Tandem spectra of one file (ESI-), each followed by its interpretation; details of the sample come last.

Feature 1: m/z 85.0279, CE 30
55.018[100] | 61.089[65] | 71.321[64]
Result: Composition C4H5O2-; not identified further. A better scan would help confirm this. Retention 8.3 min.

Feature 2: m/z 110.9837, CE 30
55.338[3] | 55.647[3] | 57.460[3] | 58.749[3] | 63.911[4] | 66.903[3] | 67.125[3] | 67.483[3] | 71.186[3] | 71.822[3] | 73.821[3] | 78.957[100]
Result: [M-H]- of CH5O4P; best candidate, uncertain: Methyl dihydrogen phosphate, COP(=O)(O)O. Estimated probability 0.51. Retention 8.3 min.
Peak assignments: m/z 78.957 O3P-
Chance of each structure for CH5O4P [M-H]-: 0.51 Methyl dihydrogen phosphate, COP(=O)(O)O; 0.11 (Hydroxymethyl)phosphonic acid, O=P(O)(O)CO; 0.38 none of these

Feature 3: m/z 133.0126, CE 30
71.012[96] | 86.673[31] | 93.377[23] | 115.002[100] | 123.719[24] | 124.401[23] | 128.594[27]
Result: Composition C4H5O5-; not identified further. Estimated probability 0.92. The spectrum may be mixed. Retention 8.3 min.
Peak assignments: m/z 115.002 C4H3O4-; m/z 71.012 C3H3O2-

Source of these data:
Sample origin: Homo sapiens
Mass spectrometer: Thermo Q Exactive Plus Orbitrap
Preparation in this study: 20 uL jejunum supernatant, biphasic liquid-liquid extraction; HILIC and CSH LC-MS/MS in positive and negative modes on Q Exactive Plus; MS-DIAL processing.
Sample: time: time point 6; method: HILIC, negative mode; material: jejunum lumen supernatant; factor: Time point 6
Dataset: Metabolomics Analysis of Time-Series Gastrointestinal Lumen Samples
